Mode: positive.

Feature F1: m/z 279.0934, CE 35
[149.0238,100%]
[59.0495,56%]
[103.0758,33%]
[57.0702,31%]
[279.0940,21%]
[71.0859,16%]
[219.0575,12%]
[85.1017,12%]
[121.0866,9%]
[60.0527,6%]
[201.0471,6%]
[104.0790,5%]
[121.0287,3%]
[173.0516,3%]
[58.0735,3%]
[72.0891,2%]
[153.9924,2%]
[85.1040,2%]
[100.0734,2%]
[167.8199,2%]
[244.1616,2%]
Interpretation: Tentative composition C18H16OP+. Some main peaks are unassigned, so the spectrum may be mixed. The spectrum may be mixed. Elutes at 9.5 min.

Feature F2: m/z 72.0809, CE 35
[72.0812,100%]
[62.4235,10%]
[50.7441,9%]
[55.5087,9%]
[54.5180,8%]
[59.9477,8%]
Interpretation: Tentative composition C4H10N+. This ion alone may not settle the call. Elutes at 9.5 min.

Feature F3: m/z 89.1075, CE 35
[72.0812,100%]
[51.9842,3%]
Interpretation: Ion C4H13N2+, likely [M+H]+ of C4H12N2; structure open. A better scan would help confirm this. Estimated probability 0.80. Elutes at 9.5 min.
Candidates for C4H12N2 [M+H]+, with the chance of each: Putrescine, NCCCCN (30%); 1,1-Dimethylethylenediamine, CN(C)CCN (4%); N-Ethylethylenediamine, CCNCCN (4%); none of these (62%)
Annotated peaks: 72.0812 = C4H10N+ loss of NH3

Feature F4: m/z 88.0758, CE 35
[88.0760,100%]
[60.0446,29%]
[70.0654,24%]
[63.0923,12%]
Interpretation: Ion C4H10NO+, likely [M+H]+ of C4H9NO; structure open. Estimated probability 0.72. Elutes at 9.6 min.
Candidates for C4H9NO [M+H]+, with the chance of each: 1-methylazetidin-2-ol, CN1CCC1O (26%); N-ethylacetamide, CCNC(C)=O (11%); 3-methylazetidin-2-ol, CC1CNC1O (9%); none of these (54%)
Annotated peaks: 88.0760 = precursor; 70.0654 = C4H8N+ loss of H2O; 60.0446 = C2H6NO+ loss of C2H4

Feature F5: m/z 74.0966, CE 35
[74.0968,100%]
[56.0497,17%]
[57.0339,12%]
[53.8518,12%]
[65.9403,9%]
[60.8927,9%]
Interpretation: Tentative composition C4H12N+. Elutes at 9.5 min.

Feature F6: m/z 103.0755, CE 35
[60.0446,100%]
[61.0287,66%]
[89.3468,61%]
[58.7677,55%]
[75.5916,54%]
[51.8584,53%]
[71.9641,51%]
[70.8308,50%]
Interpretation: Ion C5H11O2+, likely [M+H]+ of C5H10O2; structure open. Some main peaks are unassigned, so the spectrum may be mixed. Elutes at 9.6 min.

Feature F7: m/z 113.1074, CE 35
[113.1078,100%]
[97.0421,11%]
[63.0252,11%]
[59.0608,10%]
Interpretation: Ion C6H13N2+, likely [M+H]+ of C6H12N2; structure open. The spectrum may be mixed. Elutes at 9.6 min.

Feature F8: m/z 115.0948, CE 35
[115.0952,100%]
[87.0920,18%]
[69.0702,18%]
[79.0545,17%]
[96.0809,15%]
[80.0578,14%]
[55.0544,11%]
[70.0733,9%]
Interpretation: The ion is C6H12NO+. The selected precursor is its M+1 isotope peak. Estimated probability 0.98. The spectrum may be mixed. Elutes at 9.6 min.

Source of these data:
Source: Vibrio cholerae
MS platform: Thermo Fusion Orbitrap
Study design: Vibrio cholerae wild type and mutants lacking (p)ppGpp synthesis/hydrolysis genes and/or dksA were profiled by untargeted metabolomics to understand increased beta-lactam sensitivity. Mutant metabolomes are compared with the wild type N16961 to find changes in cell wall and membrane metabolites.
Method: hilic pos
Material: bacterial cells
Strain: N16961 background
Data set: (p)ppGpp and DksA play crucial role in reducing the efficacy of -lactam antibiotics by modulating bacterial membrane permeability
